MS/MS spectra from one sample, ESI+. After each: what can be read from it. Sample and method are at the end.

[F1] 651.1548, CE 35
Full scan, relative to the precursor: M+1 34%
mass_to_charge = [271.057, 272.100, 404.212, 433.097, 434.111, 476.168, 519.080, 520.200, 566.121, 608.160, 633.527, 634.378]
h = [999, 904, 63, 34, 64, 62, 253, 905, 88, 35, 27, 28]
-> The ion is C29H31O17+. This scan alone may not settle the call. Much of the strong signal is not assigned to this ion. tR 67.0 min.

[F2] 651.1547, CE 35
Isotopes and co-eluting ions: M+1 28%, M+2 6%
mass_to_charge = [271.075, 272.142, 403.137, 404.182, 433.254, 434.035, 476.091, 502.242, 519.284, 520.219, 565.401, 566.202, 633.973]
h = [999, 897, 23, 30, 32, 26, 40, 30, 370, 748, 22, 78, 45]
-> The ion is C29H31O17+. This scan alone may not settle the call. tR 67.0 min.

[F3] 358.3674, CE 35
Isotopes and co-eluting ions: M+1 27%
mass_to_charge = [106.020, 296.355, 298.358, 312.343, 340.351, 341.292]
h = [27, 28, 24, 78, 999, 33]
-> Tentative composition C22H48NO2+. This scan alone may not settle the call. Much of the strong signal is not assigned to this ion. tR 67.2 min.

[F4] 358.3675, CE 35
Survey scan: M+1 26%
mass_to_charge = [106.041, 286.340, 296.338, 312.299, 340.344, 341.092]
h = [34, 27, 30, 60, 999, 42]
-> Tentative composition C22H48NO2+. Much of the strong signal is not assigned to this ion. tR 67.3 min.

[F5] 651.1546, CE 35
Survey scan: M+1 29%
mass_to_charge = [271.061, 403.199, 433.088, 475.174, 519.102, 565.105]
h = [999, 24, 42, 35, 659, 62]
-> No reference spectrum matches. Ranked ion formulas (unconfirmed): C23H32N4O16P+ (score 0.13, explains 96%). tR 67.3 min.

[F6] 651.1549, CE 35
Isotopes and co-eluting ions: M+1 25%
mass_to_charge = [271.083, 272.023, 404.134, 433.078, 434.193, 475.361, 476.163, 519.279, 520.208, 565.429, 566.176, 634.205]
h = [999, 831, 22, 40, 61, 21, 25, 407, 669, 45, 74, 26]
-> The ion is C29H31O17+. This scan alone may not settle the call. tR 67.4 min.

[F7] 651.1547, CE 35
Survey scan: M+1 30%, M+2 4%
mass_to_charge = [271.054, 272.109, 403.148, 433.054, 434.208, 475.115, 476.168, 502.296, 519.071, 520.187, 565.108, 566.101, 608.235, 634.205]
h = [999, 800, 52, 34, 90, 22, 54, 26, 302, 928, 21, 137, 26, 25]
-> The ion is C29H31O17+. This scan alone may not settle the call. tR 67.5 min.

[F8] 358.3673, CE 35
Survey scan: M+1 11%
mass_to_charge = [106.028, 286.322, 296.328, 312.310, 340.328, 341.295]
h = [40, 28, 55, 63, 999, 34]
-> Tentative composition C22H48NO2+. Much of the strong signal is not assigned to this ion. tR 67.7 min.

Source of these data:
Listed for the study as a whole: Petroselinum crispum, blank sample
Instrument: LTQ-FT (Thermo Fisher Scientific)
This injection: organism: Petroselinum crispum; tissue: shoot; treatment: greenhouse grown, 15N labeled
Data set: LC-MS analysis of parsley
